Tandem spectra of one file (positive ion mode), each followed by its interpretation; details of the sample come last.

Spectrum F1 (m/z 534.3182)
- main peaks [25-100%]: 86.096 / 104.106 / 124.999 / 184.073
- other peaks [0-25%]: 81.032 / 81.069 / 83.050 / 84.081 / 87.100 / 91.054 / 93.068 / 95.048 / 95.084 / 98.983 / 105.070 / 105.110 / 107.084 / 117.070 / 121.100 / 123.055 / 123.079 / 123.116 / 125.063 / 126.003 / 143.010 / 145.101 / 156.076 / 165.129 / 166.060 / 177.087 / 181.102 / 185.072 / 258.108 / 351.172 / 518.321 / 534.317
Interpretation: Tentatively the lipid PC 18:2 (C26H48NO8P, [M+H]+). RT = 2.7 min.
Annotated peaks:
  534.317 = precursor
  258.108 = C8H21NO6P+
  143.010 = C2H8O5P+
  123.079 = C8H11O+
  104.106 = C5H14NO+
  98.983 = H4O4P+
  95.084 = C7H11+
  95.048 = C6H7O+
  86.096 = C5H12N+
  84.081 = C5H10N+
  83.050 = C5H7O+
  81.069 = C6H9+

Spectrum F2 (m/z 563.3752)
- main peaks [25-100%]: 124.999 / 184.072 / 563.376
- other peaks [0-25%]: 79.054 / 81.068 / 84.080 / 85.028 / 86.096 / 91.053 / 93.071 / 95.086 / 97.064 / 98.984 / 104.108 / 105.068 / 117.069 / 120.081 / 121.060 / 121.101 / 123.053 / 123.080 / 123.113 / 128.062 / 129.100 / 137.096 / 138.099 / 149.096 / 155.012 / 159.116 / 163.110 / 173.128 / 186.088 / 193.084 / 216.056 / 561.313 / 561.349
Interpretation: Small ions: 159.116 C12H15+, 137.096 C9H13O+, 121.101 C9H13+, 120.081 C8H10N+, 104.108 C5H14NO+, 95.086 C7H11+, 93.071 C7H9+, 86.096 C5H12N+, 85.028 C4H5O2+, 84.080 C5H10N+, 79.054 C6H7+. Possible markers: 104.108 (choline). RT = 2.7 min

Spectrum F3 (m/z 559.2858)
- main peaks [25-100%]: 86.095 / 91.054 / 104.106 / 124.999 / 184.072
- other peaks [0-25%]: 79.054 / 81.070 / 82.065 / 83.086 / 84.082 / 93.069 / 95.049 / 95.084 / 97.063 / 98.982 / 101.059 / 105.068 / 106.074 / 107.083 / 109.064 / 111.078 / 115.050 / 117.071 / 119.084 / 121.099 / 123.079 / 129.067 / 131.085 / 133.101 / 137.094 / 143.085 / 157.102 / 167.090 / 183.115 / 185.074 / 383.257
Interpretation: Small ions: 143.085 C11H11+, 133.101 C10H13+, 131.085 C10H11+, 104.106 C5H14NO+, 93.069 C7H9+, 91.054 C7H7+, 86.095 C5H12N+, 83.086 C6H11+, 82.065 C5H8N+, 81.070 C6H9+, 79.054 C6H7+. Possible markers: 104.106 (choline), 91.054 (benzyl or tropylium). RT = 2.7 min

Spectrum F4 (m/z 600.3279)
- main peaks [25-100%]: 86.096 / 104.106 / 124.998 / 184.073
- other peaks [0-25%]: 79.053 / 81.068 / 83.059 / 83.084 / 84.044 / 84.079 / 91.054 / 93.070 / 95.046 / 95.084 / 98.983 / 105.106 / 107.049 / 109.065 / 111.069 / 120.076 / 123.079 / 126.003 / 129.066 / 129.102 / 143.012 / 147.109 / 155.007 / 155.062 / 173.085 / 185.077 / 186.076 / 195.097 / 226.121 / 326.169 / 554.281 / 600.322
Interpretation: Composition C30H51NO9P+; not identified further. Likely class: Glycerophospholipids. RT = 2.6 min.
Annotated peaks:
  600.322 = precursor
  123.079 = C8H11O+
  104.106 = C5H14NO+
  91.054 = C7H7+
  86.096 = C5H12N+
  84.079 = C5H10N+
  79.053 = C6H7+

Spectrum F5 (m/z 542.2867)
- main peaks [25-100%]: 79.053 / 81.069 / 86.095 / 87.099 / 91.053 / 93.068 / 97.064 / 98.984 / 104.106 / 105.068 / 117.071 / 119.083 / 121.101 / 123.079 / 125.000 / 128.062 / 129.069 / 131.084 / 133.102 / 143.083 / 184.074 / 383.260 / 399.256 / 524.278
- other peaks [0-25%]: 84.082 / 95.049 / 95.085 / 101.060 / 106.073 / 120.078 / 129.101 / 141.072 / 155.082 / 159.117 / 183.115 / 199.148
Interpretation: Small ions: 159.117 C12H15+, 121.101 C9H13+, 104.106 C5H14NO+, 101.060 C5H9O2+, 86.095 C5H12N+. Possible markers: 104.106 (choline). Ranked ion formulas (unconfirmed): C32H41NNaO5+ (score 0.16, explains 96%). RT = 2.6 min

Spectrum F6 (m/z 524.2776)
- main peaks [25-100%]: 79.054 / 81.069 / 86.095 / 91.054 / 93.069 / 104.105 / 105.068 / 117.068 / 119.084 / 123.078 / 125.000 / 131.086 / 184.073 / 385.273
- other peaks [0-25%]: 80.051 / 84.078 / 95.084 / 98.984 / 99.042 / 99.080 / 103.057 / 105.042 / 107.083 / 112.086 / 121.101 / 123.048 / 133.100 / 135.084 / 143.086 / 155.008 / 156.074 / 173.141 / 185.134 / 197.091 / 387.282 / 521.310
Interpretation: Small ions: 121.101 C9H13+, 104.105 C5H14NO+, 91.054 C7H7+, 86.095 C5H12N+, 79.054 C6H7+. Possible markers: 104.105 (choline), 91.054 (benzyl or tropylium). RT = 2.6 min

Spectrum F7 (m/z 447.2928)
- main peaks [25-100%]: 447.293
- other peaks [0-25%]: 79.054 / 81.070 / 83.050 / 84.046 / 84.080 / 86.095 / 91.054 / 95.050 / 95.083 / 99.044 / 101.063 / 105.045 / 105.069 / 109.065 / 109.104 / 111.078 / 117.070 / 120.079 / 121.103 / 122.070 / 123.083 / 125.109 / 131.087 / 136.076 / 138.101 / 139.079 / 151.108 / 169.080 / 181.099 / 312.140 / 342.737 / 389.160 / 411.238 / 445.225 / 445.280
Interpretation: Small ions: 117.070 C9H9+, 109.065 C7H9O+, 95.050 C6H7O+, 91.054 C7H7+, 86.095 C5H12N+, 84.080 C5H10N+, 81.070 C6H9+, 79.054 C6H7+. Possible markers: 91.054 (benzyl or tropylium), 84.080 (lysine or pipecolate immonium). RT = 2.5 min

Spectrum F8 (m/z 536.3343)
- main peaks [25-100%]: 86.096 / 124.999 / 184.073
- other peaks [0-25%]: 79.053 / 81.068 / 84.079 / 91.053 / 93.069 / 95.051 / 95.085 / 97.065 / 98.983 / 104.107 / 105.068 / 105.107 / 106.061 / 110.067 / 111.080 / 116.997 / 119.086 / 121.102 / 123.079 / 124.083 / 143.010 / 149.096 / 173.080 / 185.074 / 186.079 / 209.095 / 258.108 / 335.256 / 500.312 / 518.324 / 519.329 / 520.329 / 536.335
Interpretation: Ion C26H51NO8P+, likely [M+H]+ of C26H50NO8P; structure open. RT = 2.6 min.
Annotated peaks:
  536.335 = precursor
  518.324 = C26H49NO7P+
  123.079 = C8H11O+
  104.107 = C5H14NO+
  98.983 = H4O4P+
  86.096 = C5H12N+
  84.079 = C5H10N+
  81.068 = C6H9+

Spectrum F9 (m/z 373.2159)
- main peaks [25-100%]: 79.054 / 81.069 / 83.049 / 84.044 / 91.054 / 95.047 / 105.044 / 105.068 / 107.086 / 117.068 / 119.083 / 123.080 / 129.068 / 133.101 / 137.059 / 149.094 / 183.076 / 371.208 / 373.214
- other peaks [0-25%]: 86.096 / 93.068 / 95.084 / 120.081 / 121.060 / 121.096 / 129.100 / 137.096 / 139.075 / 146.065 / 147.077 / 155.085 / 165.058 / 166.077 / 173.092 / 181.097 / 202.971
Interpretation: Small ions: 155.085 C12H11+, 133.101 C10H13+, 121.096 C4H13N2O2+, 120.081 C8H10N+, 107.086 C8H11+, 91.054 C7H7+, 86.096 C5H12N+, 79.054 C6H7+. Possible markers: 120.081 (phenylalanine immonium), 91.054 (benzyl or tropylium), 86.096 (leucine or isoleucine immonium). RT = 2.6 min

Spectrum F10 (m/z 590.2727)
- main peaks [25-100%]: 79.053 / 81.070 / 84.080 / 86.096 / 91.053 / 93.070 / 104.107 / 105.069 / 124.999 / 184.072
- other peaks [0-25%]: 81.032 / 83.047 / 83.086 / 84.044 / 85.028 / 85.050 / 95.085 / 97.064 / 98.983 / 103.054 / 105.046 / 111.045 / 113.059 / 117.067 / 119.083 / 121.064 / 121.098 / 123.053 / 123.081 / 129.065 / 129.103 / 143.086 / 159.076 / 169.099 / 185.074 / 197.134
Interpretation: Small ions: 129.103 C6H13N2O+, 104.107 C5H14NO+, 103.054 C8H7+, 95.085 C7H11+, 93.070 C7H9+, 86.096 C5H12N+, 85.028 C4H5O2+, 84.080 C5H10N+, 83.086 C6H11+, 81.070 C6H9+. Possible markers: 104.107 (choline), 84.080 (lysine or pipecolate immonium). Ranked ion formulas (unconfirmed): C32H41NNaO8+ (score 0.09, explains 92%). RT = 2.5 min

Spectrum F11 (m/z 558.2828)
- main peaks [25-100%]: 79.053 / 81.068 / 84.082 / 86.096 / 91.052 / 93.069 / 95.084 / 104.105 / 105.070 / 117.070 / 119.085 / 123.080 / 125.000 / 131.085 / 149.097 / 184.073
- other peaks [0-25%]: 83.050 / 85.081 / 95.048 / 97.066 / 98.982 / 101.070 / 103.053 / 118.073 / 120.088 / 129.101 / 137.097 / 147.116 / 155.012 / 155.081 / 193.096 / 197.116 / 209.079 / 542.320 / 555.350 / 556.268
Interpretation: Small ions: 147.116 C11H15+, 137.097 C9H13O+, 131.085 C10H11+, 119.085 C9H11+, 105.070 C8H9+, 101.070 C4H9N2O+, 97.066 C6H9O+, 93.069 C7H9+, 86.096 C5H12N+. Ranked ion formulas (unconfirmed): C30H41KN5O3+ (score 0.45, explains 92%). RT = 2.6 min

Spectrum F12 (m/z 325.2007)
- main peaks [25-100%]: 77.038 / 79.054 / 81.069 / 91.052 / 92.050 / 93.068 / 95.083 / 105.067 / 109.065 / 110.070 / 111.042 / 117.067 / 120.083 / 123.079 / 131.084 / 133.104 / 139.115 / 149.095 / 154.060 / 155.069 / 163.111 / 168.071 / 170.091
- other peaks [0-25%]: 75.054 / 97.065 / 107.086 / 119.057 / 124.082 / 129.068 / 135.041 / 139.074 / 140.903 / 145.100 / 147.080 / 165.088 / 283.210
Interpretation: Small ions: 145.100 C11H13+, 107.086 C8H11+, 92.050 C6H6N+, 81.069 C6H9+, 77.038 C6H5+, 75.054 C2H7N2O+. RT = 2.6 min

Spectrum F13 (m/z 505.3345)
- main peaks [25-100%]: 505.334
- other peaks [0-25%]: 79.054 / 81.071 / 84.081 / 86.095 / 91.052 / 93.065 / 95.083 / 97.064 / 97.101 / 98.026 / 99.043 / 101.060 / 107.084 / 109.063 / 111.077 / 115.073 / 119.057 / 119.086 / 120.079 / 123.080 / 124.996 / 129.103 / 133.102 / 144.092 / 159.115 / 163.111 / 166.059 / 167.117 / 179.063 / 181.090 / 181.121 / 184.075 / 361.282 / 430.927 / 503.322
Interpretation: Small ions: 129.103 C6H13N2O+, 101.060 C5H9O2+, 97.101 C7H13+, 86.095 C5H12N+, 84.081 C5H10N+, 81.071 C6H9+, 79.054 C6H7+. Possible markers: 84.081 (lysine or pipecolate immonium). RT = 2.6 min

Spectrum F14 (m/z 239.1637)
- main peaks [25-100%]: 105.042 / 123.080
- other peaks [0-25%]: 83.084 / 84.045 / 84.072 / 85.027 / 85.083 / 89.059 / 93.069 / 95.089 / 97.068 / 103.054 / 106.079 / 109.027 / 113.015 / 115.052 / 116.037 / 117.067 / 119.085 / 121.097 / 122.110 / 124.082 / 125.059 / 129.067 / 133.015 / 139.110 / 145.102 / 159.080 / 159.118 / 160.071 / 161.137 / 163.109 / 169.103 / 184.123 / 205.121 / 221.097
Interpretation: Ion formula probably C14H23O3+. RT = 2.6 min.
Annotated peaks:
  205.121 = C13H17O2+
  159.080 = C11H11O+
  139.110 = C9H15O+
  125.059 = C7H9O2+
  123.080 = C8H11O+
  119.085 = C9H11+
  115.052 = C9H7+
  109.027 = C6H5O2+
  103.054 = C8H7+
  93.069 = C7H9+
  85.027 = C4H5O2+
  83.084 = C6H11+
Candidates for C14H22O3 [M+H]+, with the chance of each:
  laevinols H, CC(=O)C1C(O)CCC23OC2CCC(C)C13C (0.10)
  2-[(3S,4R)-4-methyl-2-oxo-3-(3-oxobutyl)cyclohexyl]propanal, CC(=O)CCC1C(=O)C(C(C)C=O)CCC1C (0.06)
  CCOC(=O)C1OC12CC1(C(C)C)CC1C2C (0.06)
  other (0.78)

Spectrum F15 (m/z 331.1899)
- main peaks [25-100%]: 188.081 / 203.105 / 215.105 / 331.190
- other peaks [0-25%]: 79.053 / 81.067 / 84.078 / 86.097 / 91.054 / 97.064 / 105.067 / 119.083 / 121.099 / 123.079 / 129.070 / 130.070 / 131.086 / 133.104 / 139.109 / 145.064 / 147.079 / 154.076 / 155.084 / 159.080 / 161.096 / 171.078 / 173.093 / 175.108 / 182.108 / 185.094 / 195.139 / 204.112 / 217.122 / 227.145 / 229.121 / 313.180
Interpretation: Ion C20H27O4+, likely [M+H]+ of C20H26O4; structure open. RT = 2.6 min.
Annotated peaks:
  331.190 = precursor
  313.180 = C20H25O3+
  229.121 = C15H17O2+
  217.122 = C14H17O2+
  215.105 = C14H15O2+
  203.105 = C13H15O2+
  185.094 = C13H13O+
  171.078 = C12H11O+
  161.096 = C11H13O+
  159.080 = C11H11O+
  155.084 = C12H11+
  147.079 = C10H11O+
  145.064 = C10H9O+
  131.086 = C10H11+
  129.070 = C10H9+
  123.079 = C8H11O+
  119.083 = C9H11+
  97.064 = C6H9O+
  91.054 = C7H7+
  79.053 = C6H7+

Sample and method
Organism or sample type: Mus musculus
MS platform: maXis
Preparation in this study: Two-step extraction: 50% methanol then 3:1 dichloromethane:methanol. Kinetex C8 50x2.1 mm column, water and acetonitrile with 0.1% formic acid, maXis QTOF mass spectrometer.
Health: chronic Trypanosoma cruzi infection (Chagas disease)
Material: heart tissue
Dataset: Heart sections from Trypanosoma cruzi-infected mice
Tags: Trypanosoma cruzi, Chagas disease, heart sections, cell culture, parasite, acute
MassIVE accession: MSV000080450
